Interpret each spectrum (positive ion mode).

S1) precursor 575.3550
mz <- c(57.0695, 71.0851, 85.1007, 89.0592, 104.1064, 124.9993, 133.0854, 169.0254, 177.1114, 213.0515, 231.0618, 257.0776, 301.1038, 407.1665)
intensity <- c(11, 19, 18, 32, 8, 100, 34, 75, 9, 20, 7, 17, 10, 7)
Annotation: Fragments with one fitting formula: 104.1064 C5H14NO+, 89.0592 C4H9O2+, 85.1007 C6H13+, 71.0851 C5H11+, 57.0695 C4H9+. Possible markers: 89.0592 (polyethylene glycol unit). Formula candidates: C31H52NaO8+ (90% of fragment height); C26H56O11P+ (90% of fragment height); C28H56KO9+ (90% of fragment height). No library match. Retention 9.2 min.

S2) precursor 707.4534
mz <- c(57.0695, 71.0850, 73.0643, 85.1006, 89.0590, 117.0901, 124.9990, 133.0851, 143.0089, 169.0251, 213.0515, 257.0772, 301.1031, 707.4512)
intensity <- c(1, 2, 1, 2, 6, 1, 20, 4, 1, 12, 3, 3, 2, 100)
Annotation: Best ion formula, uncertain: C34H68NaO13+. This ion alone may not settle the call. Estimated probability 0.64. Retention 9.7 min.

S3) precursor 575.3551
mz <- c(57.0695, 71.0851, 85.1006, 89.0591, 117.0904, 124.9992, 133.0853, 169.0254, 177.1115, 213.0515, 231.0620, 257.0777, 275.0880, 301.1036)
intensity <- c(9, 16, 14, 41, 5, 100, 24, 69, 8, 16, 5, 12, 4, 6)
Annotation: Fragments with one fitting formula: 89.0591 C4H9O2+, 85.1006 C6H13+, 71.0851 C5H11+, 57.0695 C4H9+. Possible markers: 89.0591 (polyethylene glycol unit). Formula candidates: C31H52NaO8+ (95% of fragment height); C26H56O11P+ (95% of fragment height); C28H56KO9+ (95% of fragment height). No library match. Retention 9.6 min.

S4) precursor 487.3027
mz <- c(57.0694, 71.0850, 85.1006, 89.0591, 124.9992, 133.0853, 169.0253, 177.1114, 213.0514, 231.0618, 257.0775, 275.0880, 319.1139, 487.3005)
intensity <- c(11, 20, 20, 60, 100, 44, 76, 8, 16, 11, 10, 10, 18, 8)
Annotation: Fragment formulas: 169.0253 C4H10O5P+, 124.9992 C2H6O4P+, 89.0591 C4H9O2+, 71.0850 C5H11+. Tentatively CCCCCCCCCCCCOCCOCCOCCOCCOCCOP(=O)(O)O or a related isomer (C22H47O9P, [M+H]+). Class: Organic phosphoric acids and derivatives. Estimated probability 0.66. Retention 9.5 min.
Ranked candidates for C22H47O9P [M+H]+: CCCCCCCCCCCCOCCOCCOCCOCCOCCOP(=O)(O)O: 66%; not listed: 34%

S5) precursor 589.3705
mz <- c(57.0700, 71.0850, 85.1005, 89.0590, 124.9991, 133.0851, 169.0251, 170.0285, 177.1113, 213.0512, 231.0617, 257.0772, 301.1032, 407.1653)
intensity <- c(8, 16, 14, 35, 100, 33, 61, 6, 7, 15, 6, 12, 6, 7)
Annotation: Main product ions: 169.0251 C4H10O5P+, 124.9991 C2H6O4P+, 89.0590 C4H9O2+. Ion C27H58O11P+, likely [M+H]+ of C27H57O11P; structure open. Class: Organic phosphoric acids and derivatives. Estimated probability 0.80. Retention 9.7 min.
Ranked candidates for C27H57O11P [M+H]+: CCCCCCCCCCCCCOCCOCCOCCOCCOCCOCCOCCOP(=O)(O)O (in silico): 6%; CC(C)CCCCCCCCCCOCCOCCOCCOCCOCCOCCOCCOP(=O)(O)O (in silico): 4%; not listed: 90%

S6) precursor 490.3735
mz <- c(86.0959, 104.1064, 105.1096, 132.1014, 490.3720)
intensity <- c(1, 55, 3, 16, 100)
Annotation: Likely LDGCC 16:0, CCCCCCCCCCCCCCCC(=O)OCC(O)COC(OCC[N+](C)(C)C)C(=O)[O-] or a close isomer (C26H51NO7, [M+H]+). Estimated probability 0.84. Retention 9.2 min.
Ranked candidates for C26H51NO7 [M+H]+: LDGCC 16:0, CCCCCCCCCCCCCCCC(=O)OCC(O)COC(OCC[N+](C)(C)C)C(=O)[O-]: 84%; not listed: 16%

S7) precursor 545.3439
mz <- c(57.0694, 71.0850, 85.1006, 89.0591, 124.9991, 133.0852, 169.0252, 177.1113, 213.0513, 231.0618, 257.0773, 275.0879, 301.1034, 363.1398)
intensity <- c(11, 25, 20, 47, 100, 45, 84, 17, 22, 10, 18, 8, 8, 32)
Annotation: Fragment formulas: 363.1398 C12H28O10P+, 213.0513 C6H14O6P+, 169.0252 C4H10O5P+, 124.9991 C2H6O4P+, 89.0591 C4H9O2+, 71.0850 C5H11+. Tentatively CCCCCCCCCCCCCOCCOCCOCCOCCOCCOCCOP(=O)(O)O or a related isomer (C25H53O10P, [M+H]+). Class: Organic phosphoric acids and derivatives. Estimated probability 0.51. Retention 9.6 min.
Ranked candidates for C25H53O10P [M+H]+: CCCCCCCCCCCCCOCCOCCOCCOCCOCCOCCOP(=O)(O)O: 18%; CC(C)CCCCCCCCCCOCCOCCOCCOCCOCCOCCOP(=O)(O)O: 8%; not listed: 74%

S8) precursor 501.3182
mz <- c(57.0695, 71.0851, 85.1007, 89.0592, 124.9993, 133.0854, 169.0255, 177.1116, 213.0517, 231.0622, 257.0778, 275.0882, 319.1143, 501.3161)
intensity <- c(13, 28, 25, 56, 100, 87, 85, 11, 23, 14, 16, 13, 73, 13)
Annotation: Assigned ions: 319.1143 C10H24O9P+, 169.0255 C4H10O5P+, 124.9993 C2H6O4P+. Tentatively CCCCCCCCCCCCCOCCOCCOCCOCCOCCOP(=O)(O)O or a related isomer (C23H49O9P, [M+H]+). Class: Organic phosphoric acids and derivatives. Estimated probability 0.51. Retention 9.5 min.
Ranked candidates for C23H49O9P [M+H]+: CCCCCCCCCCCCCOCCOCCOCCOCCOCCOP(=O)(O)O: 21%; not listed: 79%

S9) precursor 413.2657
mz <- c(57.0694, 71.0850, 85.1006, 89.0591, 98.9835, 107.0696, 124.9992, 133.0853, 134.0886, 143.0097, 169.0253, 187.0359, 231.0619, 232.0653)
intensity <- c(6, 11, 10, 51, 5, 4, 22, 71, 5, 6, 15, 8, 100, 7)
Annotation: Fragment formulas: 231.0619 C6H16O7P+, 169.0253 C4H10O5P+, 124.9992 C2H6O4P+, 89.0591 C4H9O2+, 85.1006 C6H13+, 71.0850 C5H11+. Tentatively 2-[2-(2-tridecoxyethoxy)ethoxy]ethyl dihydrogen phosphate, CCCCCCCCCCCCCOCCOCCOCCOP(=O)(O)O or a related isomer (C19H41O7P, [M+H]+). Class: Organic phosphoric acids and derivatives. Estimated probability 0.51. Retention 9.6 min.
Ranked candidates for C19H41O7P [M+H]+: 2-[2-(2-tridecoxyethoxy)ethoxy]ethyl dihydrogen phosphate, CCCCCCCCCCCCCOCCOCCOCCOP(=O)(O)O: 37%; CC(C)CCCCCCCCCCOCCOCCOCCOP(=O)(O)O: 23%; CCCCCCCCCCCCCOP(=O)(O)OCCOCCOCCO: 3%; not listed: 37%

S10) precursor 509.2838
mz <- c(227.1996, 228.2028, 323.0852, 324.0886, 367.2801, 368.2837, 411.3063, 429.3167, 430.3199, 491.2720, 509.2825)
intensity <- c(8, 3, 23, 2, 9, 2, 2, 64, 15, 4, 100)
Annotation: Losses from the precursor: HPO3 to 429.3167. Assigned ions: 429.3167 C22H46NaO6+, 367.2801 C20H40NaO4+, 323.0852 C10H21NaO8P+, 227.1996 C14H27O2+. Tentatively CCCCCCCCCCCCOCCOCCOCCOCCOCCOP(=O)(O)O or a related isomer (C22H47O9P, [M+Na]+). Estimated probability 0.62. Retention 9.5 min.
Ranked candidates for C22H47O9P [M+Na]+: CCCCCCCCCCCCOCCOCCOCCOCCOCCOP(=O)(O)O: 62%; not listed: 38%

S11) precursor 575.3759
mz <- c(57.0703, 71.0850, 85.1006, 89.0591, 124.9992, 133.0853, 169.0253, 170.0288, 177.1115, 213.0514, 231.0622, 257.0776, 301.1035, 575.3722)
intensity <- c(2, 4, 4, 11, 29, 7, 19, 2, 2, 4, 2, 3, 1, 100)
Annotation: Tentatively CCCCCCCCCCCC(=O)OCCOCCOCCOCCOCCOCCOCCOCCO or a related isomer (C28H56O10, [M+Na]+). This ion alone may not settle the call. Estimated probability 0.52. Retention 9.6 min.

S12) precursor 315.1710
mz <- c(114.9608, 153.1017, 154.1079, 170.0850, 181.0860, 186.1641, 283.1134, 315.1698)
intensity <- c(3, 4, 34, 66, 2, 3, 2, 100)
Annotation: Fragments with one fitting formula: 154.1079 C6H12N5+, 153.1017 C8H13N2O+. Formula: undetermined. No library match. Retention 9.3 min.

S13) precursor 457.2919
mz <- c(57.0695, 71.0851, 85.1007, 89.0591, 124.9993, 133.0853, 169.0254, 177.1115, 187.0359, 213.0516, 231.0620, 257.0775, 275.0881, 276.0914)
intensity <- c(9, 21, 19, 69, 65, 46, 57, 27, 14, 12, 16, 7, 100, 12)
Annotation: Main product ions: 275.0881 C8H20O8P+, 169.0254 C4H10O5P+, 124.9993 C2H6O4P+, 89.0591 C4H9O2+. Tentatively CCCCCCCCCCCCCOCCOCCOCCOCCOP(=O)(O)O or a related isomer (C21H45O8P, [M+H]+). Class: Organic phosphoric acids and derivatives. Estimated probability 0.51. Retention 9.4 min.
Ranked candidates for C21H45O8P [M+H]+: CCCCCCCCCCCCCOCCOCCOCCOCCOP(=O)(O)O: 32%; CC(C)CCCCCCCCCCOCCOCCOCCOCCOP(=O)(O)O (in silico): 3%; not listed: 65%

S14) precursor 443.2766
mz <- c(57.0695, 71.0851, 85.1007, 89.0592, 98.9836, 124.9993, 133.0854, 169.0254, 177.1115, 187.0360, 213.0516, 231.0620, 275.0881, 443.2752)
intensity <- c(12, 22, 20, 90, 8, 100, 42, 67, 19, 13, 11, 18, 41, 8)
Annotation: Tentatively CCCCCCCCCCCCOCCOCCOCCOCCOP(=O)(O)O or a related isomer (C20H43O8P, [M+H]+). Class: Organic phosphoric acids and derivatives. Estimated probability 0.65. Retention 9.4 min.
Ranked candidates for C20H43O8P [M+H]+: CCCCCCCCCCCCOCCOCCOCCOCCOP(=O)(O)O: 65%; not listed: 35%

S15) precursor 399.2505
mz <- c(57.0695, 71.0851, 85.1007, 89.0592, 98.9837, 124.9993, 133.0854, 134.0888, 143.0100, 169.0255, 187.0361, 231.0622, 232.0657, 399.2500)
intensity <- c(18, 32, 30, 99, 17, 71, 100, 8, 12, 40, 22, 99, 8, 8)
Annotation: Main product ions: 231.0622 C6H16O7P+, 169.0255 C4H10O5P+, 124.9993 C2H6O4P+, 89.0592 C4H9O2+. Tentatively 2-[2-(2-dodecoxyethoxy)ethoxy]ethyl dihydrogen phosphate, CCCCCCCCCCCCOCCOCCOCCOP(=O)(O)O or a related isomer (C18H39O7P, [M+H]+). Class: Organic phosphoric acids and derivatives. Estimated probability 0.51. Retention 9.3 min.
Ranked candidates for C18H39O7P [M+H]+: 2-[2-(2-dodecoxyethoxy)ethoxy]ethyl dihydrogen phosphate, CCCCCCCCCCCCOCCOCCOCCOP(=O)(O)O: 39%; not listed: 61%

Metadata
Source given for the study: environmental samples
Mass spectrometer: LTQ Orbitrap Elite
Preparation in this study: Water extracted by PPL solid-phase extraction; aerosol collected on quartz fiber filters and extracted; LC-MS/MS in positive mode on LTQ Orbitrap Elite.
Site: Imperial Beach
Setting: pier ocean water
Extract: PPL solid-phase extraction
Material: seawater or river water
Latitude and longitude as deposited: 32.58 N, 117.14 W
Method: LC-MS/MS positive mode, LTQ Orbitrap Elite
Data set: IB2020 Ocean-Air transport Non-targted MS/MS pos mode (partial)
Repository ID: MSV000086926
